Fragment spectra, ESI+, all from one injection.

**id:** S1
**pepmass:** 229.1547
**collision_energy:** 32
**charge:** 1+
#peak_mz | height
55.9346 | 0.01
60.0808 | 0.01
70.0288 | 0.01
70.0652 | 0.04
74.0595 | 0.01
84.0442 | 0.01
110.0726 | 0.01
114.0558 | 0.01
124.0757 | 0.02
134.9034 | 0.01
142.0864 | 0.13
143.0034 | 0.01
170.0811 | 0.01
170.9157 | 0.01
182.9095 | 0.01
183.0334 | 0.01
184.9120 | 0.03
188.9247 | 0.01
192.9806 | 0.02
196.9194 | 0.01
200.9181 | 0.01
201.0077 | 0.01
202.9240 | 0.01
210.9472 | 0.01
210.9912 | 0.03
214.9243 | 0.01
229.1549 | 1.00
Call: Tentatively Tmap, CC(C(=O)N1CCCC1C(=O)[O-])[N+](C)(C)C (C11H21N2O3, [M]+). Confidence 0.69. Retention time: 137 s.
Chance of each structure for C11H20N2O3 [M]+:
  Tmap, CC(C(=O)N1CCCC1C(=O)[O-])[N+](C)(C)C, p=0.69
  something else, p=0.31
Annotated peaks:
  229.1549 C11H21N2O3+ precursor
  170.0811 C8H12NO3+ loss of C3H9N
  142.0864 C7H12NO2+ loss of C4H9NO
  124.0757 C7H10NO+
  114.0558 C5H8NO2+
  84.0442 C4H6NO+
  74.0595 C3H8NO+
  70.0652 C4H8N+
  70.0288 C3H4NO+
  60.0808 C3H10N+

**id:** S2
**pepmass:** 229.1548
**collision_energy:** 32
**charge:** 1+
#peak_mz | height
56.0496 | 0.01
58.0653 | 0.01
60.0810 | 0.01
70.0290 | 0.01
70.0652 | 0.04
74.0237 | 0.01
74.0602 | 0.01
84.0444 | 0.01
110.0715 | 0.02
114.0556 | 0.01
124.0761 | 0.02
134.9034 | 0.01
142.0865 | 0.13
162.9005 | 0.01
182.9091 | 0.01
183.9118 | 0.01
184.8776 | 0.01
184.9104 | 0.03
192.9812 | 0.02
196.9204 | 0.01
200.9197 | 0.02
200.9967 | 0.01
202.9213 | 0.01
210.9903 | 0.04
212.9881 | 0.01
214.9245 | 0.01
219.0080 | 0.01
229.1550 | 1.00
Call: Tentatively Tmap, CC(C(=O)N1CCCC1C(=O)[O-])[N+](C)(C)C (C11H21N2O3, [M]+). Confidence 0.68. The spectrum may be mixed. Retention time: 133 s.
Chance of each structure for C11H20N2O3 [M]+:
  Tmap, CC(C(=O)N1CCCC1C(=O)[O-])[N+](C)(C)C, p=0.68
  something else, p=0.32
Annotated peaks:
  229.1550 C11H21N2O3+ precursor
  142.0865 C7H12NO2+ loss of C4H9NO
  124.0761 C7H10NO+
  114.0556 C5H8NO2+
  84.0444 C4H6NO+
  74.0602 C3H8NO+
  74.0237 C2H4NO2+
  70.0652 C4H8N+
  70.0290 C3H4NO+
  60.0810 C3H10N+
  58.0653 C3H8N+
  56.0496 C3H6N+

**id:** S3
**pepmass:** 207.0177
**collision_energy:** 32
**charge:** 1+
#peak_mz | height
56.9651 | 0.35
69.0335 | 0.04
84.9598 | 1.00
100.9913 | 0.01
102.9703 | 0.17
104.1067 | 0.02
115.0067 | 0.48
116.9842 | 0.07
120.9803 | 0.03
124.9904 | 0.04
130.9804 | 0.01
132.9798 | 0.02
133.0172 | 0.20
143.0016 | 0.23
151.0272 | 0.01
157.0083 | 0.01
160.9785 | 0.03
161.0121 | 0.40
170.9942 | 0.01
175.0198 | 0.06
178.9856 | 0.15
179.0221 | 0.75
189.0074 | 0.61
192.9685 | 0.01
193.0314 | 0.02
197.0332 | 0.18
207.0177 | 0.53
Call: Reads as calcium adduct ion (CaC5H11O6+). Confidence 0.79. Retention time: 136 s.

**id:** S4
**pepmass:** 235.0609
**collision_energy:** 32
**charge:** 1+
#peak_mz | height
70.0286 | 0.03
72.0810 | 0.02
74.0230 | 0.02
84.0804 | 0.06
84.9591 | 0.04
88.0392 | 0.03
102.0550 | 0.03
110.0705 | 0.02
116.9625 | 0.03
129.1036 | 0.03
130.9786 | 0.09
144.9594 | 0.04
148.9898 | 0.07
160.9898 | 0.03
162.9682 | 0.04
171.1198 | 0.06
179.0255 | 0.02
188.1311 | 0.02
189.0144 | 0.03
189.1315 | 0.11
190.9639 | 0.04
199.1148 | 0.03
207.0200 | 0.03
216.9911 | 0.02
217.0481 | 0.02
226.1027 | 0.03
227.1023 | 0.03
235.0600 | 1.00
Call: Small ions: 102.0550 C4H8NO2+, 88.0392 C3H6NO2+, 72.0810 C4H10N+, 70.0286 C3H4NO+. No confident formula. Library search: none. The spectrum may be mixed. Retention time: 135 s.

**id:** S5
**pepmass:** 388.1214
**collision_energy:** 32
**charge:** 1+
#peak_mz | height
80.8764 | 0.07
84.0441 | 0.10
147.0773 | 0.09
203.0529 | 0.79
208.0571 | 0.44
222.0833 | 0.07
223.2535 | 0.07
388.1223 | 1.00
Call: Tentative composition C14H23NNaO10+. Confidence 0.89. Retention time: 134 s.
Annotated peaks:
  388.1223 C14H23NNaO10+ precursor
  203.0529 C6H12NaO6+
  147.0773 C8H12NaO+
  84.0441 C4H6NO+

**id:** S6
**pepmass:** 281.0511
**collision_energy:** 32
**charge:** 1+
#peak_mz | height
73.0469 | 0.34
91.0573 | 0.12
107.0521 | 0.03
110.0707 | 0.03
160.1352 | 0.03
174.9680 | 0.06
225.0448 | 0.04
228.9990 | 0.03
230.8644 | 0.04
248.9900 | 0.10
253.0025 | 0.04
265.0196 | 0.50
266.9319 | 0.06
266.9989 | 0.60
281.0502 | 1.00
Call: Likely siloxane background ion. Confidence 0.95. Retention time: 137 s.

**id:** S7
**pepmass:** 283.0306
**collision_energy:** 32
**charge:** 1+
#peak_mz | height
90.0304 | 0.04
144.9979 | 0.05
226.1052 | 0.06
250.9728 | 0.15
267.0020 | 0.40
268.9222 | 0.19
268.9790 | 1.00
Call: Likely inorganic or metal-containing ion. Confidence 0.80. The spectrum may be mixed. Retention time: 131 s.

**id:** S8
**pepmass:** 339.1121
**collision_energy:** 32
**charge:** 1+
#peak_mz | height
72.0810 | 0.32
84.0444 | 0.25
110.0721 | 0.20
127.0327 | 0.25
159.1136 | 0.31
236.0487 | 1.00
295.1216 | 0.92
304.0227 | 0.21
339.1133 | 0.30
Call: Tentative composition C14H19N4O4S+. Confidence 0.85. Retention time: 137 s.
Annotated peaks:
  339.1133 C14H19N4O4S+ precursor
  295.1216 C13H19N4O2S+ loss of CO2
  236.0487 C10H10N3O2S+
  159.1136 C7H15N2O2+
  127.0327 C5H7N2S+
  110.0721 C5H8N3+
  84.0444 C4H6NO+
  72.0810 C4H10N+

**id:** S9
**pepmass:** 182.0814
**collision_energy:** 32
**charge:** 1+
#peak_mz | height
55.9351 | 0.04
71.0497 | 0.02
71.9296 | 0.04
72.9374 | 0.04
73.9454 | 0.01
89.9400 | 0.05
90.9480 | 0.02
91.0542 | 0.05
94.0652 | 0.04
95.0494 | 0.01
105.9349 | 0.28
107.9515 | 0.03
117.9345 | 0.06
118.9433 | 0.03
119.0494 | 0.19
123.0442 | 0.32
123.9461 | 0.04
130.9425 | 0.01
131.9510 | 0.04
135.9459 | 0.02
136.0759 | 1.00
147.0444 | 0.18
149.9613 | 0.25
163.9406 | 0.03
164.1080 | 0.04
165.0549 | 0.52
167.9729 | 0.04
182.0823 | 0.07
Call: [M+H]+ of C9H11NO3, probably Tyrosine, NC(Cc1ccc(O)cc1)C(=O)O. Confidence 0.72. Retention time: 132 s.
Chance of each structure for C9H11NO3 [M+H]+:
  Tyrosine, NC(Cc1ccc(O)cc1)C(=O)O, p=0.72
  something else, p=0.28
Annotated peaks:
  182.0823 C9H12NO3+ precursor
  165.0549 C9H9O3+ loss of NH3
  147.0444 C9H7O2+ loss of H2O + NH3
  136.0759 C8H10NO+ tyrosine immonium
  123.0442 C7H7O2+ loss of C2H5NO
  119.0494 C8H7O+ loss of CH5NO2
  94.0652 C6H8N+ loss of C3H4O3
  91.0542 C7H7+ benzyl/tropylium

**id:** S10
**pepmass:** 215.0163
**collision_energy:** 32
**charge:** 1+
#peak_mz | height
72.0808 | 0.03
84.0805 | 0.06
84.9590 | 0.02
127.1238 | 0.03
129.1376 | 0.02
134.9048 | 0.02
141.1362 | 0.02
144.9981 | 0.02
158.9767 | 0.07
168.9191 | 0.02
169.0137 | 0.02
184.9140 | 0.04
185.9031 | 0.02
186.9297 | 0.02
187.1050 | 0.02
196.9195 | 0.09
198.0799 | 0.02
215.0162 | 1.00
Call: Likely inorganic or metal-containing ion. This scan alone may not settle the call. Confidence 0.78. Retention time: 135 s.

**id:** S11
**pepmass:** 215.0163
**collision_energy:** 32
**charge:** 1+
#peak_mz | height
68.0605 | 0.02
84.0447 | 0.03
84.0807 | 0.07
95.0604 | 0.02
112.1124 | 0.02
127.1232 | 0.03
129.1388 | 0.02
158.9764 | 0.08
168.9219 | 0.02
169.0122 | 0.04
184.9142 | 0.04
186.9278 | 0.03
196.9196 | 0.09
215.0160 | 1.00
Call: Likely inorganic or metal-containing ion. This scan alone may not settle the call. Confidence 0.78. Retention time: 139 s.

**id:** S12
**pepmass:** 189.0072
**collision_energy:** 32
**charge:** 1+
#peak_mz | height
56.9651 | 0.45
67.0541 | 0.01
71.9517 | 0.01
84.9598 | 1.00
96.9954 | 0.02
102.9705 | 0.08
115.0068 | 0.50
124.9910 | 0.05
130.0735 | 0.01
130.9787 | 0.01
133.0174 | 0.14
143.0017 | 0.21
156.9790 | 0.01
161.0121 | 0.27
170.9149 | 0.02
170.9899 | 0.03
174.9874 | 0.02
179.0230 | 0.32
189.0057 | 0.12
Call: Reads as calcium adduct ion (CaC5H9O5+). Confidence 0.90. Retention time: 136 s.

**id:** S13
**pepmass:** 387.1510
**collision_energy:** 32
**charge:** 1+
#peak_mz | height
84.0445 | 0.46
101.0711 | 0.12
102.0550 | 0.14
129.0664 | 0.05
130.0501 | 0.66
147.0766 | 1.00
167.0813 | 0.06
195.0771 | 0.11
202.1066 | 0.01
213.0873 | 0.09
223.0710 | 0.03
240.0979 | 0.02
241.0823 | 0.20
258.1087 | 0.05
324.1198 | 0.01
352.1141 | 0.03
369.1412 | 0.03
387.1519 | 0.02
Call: Ion formula C15H23N4O8+; adduct and structure open. Confidence 0.99. Retention time: 136 s.
Chance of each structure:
  Glu-Glu-Gln, NC(=O)CCC(NC(=O)C(CCC(=O)O)NC(=O)C(N)CCC(=O)O)C(=O)O as [M+H-H2O]+, p=0.20
  NC(=O)CCC(NC(=O)C(CCC(=O)O)NC(=O)C1CCC(=O)N1)C(=O)O as [M+H]+ (in silico), p=0.09
  something else, p=0.71
Annotated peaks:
  387.1519 C15H23N4O8+ precursor
  258.1087 C10H16N3O5+
  241.0823 C10H13N2O5+
  213.0873 C9H13N2O4+
  195.0771 C9H11N2O3+
  167.0813 C8H11N2O2+
  147.0766 C5H11N2O3+
  130.0501 C5H8NO3+
  129.0664 C5H9N2O2+
  102.0550 C4H8NO2+
  101.0711 C4H9N2O+
  84.0445 C4H6NO+

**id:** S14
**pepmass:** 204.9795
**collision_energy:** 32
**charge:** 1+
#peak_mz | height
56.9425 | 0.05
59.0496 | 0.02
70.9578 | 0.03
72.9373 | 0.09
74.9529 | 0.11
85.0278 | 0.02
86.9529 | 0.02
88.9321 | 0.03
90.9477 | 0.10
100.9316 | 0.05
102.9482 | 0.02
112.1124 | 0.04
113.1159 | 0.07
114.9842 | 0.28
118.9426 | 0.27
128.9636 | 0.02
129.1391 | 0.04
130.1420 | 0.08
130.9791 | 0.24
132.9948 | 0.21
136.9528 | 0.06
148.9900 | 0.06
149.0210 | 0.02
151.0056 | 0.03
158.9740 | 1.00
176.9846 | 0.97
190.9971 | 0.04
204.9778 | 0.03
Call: Likely inorganic or metal-containing ion. Confidence 0.80. Retention time: 136 s.

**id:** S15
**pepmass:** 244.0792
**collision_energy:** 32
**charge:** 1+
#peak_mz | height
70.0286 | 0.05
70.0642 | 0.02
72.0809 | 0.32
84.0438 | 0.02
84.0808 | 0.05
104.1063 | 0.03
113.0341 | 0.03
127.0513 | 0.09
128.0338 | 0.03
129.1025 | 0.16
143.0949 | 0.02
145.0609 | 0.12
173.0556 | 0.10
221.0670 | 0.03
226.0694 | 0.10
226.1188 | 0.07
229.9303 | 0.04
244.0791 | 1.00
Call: Tentatively N-acetylglucosamine, CC(=O)NC1C(O)OC(CO)C(O)C1O or a related isomer (C8H15NO6, [M+Na]+). Retention time: 135 s.

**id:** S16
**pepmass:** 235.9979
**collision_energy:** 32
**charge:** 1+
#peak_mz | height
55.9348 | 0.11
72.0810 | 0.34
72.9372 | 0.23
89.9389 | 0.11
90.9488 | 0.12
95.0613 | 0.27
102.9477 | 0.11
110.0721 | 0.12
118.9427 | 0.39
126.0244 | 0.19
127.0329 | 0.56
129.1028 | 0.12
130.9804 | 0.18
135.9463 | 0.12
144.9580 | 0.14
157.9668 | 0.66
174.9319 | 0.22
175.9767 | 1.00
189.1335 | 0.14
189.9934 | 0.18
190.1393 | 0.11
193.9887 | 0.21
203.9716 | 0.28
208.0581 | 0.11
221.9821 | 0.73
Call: Likely inorganic or metal-containing ion. Confidence 0.80. Retention time: 135 s.

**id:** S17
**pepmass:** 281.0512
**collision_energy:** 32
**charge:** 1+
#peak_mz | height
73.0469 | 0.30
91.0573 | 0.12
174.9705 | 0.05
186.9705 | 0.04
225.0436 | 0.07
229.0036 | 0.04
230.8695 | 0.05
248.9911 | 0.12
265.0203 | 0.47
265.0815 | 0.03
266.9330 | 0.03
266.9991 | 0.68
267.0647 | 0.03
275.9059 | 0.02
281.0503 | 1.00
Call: Likely siloxane background ion. Confidence 0.95. Retention time: 133 s.

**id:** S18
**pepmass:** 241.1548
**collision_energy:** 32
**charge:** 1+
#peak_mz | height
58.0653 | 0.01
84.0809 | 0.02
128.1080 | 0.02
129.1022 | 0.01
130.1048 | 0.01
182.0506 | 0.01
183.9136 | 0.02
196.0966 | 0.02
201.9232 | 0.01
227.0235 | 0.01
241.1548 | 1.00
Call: Tentative composition C12H21N2O3+. Confidence 0.86. Retention time: 132 s.
Annotated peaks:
  241.1548 C12H21N2O3+ precursor
  196.0966 C10H14NO3+ loss of C2H7N
  129.1022 C6H13N2O+
  128.1080 C7H14NO+
  84.0809 C5H10N+
  58.0653 C3H8N+

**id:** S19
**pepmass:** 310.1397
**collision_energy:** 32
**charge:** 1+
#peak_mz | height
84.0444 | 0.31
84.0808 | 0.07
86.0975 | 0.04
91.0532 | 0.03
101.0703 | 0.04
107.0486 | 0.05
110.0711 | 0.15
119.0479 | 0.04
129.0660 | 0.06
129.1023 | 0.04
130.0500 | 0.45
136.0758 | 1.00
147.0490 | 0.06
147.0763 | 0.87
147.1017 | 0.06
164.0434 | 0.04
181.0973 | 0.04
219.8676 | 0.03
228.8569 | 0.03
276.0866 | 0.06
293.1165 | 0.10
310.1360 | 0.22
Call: Likely tyrosylglutamine, NC(=O)CCC(NC(=O)C(N)Cc1ccc(O)cc1)C(=O)O or a close isomer (C14H19N3O5, [M+H]+). Confidence 0.76. Retention time: 138 s.
Chance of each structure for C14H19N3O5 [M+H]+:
  tyrosylglutamine, NC(=O)CCC(NC(=O)C(N)Cc1ccc(O)cc1)C(=O)O, p=0.76
  something else, p=0.24
Annotated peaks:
  147.1017 C7H15O3+
  147.0763 C5H11N2O3+
  136.0758 C8H10NO+
  130.0500 C5H8NO3+
  129.1023 C6H13N2O+
  129.0660 C5H9N2O2+
  110.0711 C5H8N3+
  107.0486 C7H7O+
  86.0975 C5H12N+
  84.0808 C5H10N+
  84.0444 C4H6NO+

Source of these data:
Mass spectrometer: Thermo Q Exactive HF-X Orbitrap
Run type: pooled QC
This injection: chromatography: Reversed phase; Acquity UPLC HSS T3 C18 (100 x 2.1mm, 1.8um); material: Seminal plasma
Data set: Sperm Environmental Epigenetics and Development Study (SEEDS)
